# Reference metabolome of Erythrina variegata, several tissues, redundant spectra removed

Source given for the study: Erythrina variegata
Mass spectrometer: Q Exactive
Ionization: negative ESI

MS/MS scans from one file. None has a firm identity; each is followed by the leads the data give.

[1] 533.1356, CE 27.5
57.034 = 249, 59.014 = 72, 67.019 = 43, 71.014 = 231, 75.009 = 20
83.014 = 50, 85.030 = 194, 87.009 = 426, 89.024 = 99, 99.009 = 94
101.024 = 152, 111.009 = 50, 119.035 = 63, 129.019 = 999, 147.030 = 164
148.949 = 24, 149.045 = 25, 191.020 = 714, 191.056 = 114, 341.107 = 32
Ion C18H29O18-, likely [M-H]- of C18H30O18; structure open. (p = 0.83).
Peak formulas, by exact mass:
  57.034 C3H5O-
  59.014 C2H3O2-
  67.019 C4H3O-
  71.014 C3H3O2-
  83.014 C4H3O2-
  85.030 C4H5O2-
  87.009 C3H3O3-
  89.024 C3H5O3-
  99.009 C4H3O3-
  101.024 C4H5O3-
  111.009 C5H3O3-
  119.035 C4H7O4-
  129.019 C5H5O4-
  147.030 C5H7O5-
  191.020 C6H7O7-
  191.056 C7H11O6-

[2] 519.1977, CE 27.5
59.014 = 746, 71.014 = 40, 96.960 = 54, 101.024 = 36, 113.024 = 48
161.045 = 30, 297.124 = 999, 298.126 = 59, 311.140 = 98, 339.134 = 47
By mass alone: 59.014 C2H3O2-. Tentative formulas, best first: C25H31N2O10- (89% of fragment height). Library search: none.

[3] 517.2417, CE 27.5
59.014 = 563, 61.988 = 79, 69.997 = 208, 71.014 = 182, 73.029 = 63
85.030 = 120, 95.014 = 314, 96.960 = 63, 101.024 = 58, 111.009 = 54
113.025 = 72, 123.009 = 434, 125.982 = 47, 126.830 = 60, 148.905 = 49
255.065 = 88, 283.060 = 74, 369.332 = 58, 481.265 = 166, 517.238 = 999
Losses from the precursor: HCl to 481.265. By mass alone: 113.025 C5H5O3-, 111.009 C5H3O3-, 101.024 C4H5O3-, 95.014 C5H3O2-, 85.030 C4H5O2-, 73.029 C3H5O2-, 71.014 C3H3O2-, 59.014 C2H3O2-. No confident formula. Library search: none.

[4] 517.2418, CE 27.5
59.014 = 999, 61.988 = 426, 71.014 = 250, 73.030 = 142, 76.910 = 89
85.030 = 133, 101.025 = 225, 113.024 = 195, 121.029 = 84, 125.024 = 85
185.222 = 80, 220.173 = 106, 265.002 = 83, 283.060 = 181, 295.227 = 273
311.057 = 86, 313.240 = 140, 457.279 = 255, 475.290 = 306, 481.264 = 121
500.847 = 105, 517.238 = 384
Losses from the precursor: HCl to 481.264. By mass alone: 125.024 C6H5O3-, 113.024 C5H5O3-, 101.025 C4H5O3-, 85.030 C4H5O2-, 73.030 C3H5O2-, 71.014 C3H3O2-, 59.014 C2H3O2-. No confident formula. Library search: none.

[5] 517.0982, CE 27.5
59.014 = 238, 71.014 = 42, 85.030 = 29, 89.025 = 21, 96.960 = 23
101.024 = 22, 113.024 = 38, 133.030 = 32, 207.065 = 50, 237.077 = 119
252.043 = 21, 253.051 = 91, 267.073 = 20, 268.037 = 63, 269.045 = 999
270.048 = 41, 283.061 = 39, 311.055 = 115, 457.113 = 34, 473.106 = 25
[M-H]- of C24H22O13; probably O=C(O)CC(=O)OCC1OC(Oc2cc(O)c3c(=O)cc(-c4ccc(O)cc4)oc3c2)C(O)C(O)C1O or a near isomer. (p = 0.79).
Peak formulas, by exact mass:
  59.014 C2H3O2-
  71.014 C3H3O2-
  237.077 C12H13O5-
  253.051 C15H9O4-
  269.045 C15H9O5-
  311.055 C17H11O6-

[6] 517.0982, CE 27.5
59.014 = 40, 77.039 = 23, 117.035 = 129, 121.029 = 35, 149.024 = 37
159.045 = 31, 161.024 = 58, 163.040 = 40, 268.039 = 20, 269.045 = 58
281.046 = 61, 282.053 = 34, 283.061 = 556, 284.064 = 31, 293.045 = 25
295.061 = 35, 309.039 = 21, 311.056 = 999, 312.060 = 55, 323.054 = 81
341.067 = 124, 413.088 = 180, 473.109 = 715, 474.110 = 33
Tentatively O=C(O)CC(=O)OCC1OC(c2c(O)cc(O)c3c(=O)cc(-c4ccc(O)cc4)oc23)C(O)C(O)C1O (C24H22O13, [M-H]-). (p = 0.60).
Structure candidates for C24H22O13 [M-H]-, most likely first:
  O=C(O)CC(=O)OCC1OC(c2c(O)cc(O)c3c(=O)cc(-c4ccc(O)cc4)oc23)C(O)C(O)C1O: 0.60
  none of these: 0.40
Peak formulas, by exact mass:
  59.014 C2H3O2-
  117.035 C8H5O-
  161.024 C9H5O3-
  163.040 C9H7O3-
  269.045 C15H9O5-
  281.046 C16H9O5-
  283.061 C16H11O5-
  311.056 C17H11O6-
  341.067 C18H13O7-
  413.088 C21H17O9-
  473.109 C23H21O11-

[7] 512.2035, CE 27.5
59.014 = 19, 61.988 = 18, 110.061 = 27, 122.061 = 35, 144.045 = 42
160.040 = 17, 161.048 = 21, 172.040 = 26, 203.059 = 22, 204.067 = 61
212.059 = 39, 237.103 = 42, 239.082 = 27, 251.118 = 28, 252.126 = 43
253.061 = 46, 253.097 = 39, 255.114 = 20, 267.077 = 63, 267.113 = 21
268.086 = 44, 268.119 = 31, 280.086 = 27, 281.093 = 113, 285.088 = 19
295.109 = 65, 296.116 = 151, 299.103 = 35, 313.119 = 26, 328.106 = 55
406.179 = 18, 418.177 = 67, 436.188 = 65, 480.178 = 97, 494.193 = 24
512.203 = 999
Losses from the precursor: H2O to 494.193, CH4O to 480.178. Tentative formulas, best first: C26H30N3O8- (96% of fragment height). Under C26H30N3O8-: assigned ions: 494.193 C26H28N3O7-, 480.178 C25H26N3O7-, 436.188 C24H26N3O5-, 418.177 C24H24N3O4-, 313.119 C17H17N2O4-, 299.103 C16H15N2O4-, 295.109 C17H15N2O3-, 285.088 C15H13N2O4-, 281.093 C16H13N2O3-, 268.119 C13H18NO5-, 267.113 C16H15N2O2-, 267.077 C15H11N2O3-, 255.114 C15H15N2O2-, 253.061 C14H9N2O3-, 251.118 C16H15N2O-, 239.082 C14H11N2O2-, 237.103 C15H13N2O-, 204.067 C11H10NO3-, 172.040 C10H6NO2-, 160.040 C9H6NO2-, 144.045 C9H6NO-, 122.061 C7H8NO-, 110.061 C6H8NO-, 59.014 C2H3O2-. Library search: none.

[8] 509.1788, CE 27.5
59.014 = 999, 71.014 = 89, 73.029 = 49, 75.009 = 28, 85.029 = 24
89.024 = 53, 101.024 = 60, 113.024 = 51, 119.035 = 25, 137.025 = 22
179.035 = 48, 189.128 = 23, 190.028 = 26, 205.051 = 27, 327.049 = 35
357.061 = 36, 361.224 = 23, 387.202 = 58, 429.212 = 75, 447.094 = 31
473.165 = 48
Tentative formulas, best first: C21H34O12P- (96% of fragment height). Under C21H34O12P-: peaks explained: 429.212 C21H33O9-, 387.202 C19H31O8-, 179.035 C9H7O4-, 113.024 C5H5O3-, 101.024 C4H5O3-, 89.024 C3H5O3-, 73.029 C3H5O2-, 71.014 C3H3O2-, 59.014 C2H3O2-. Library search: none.
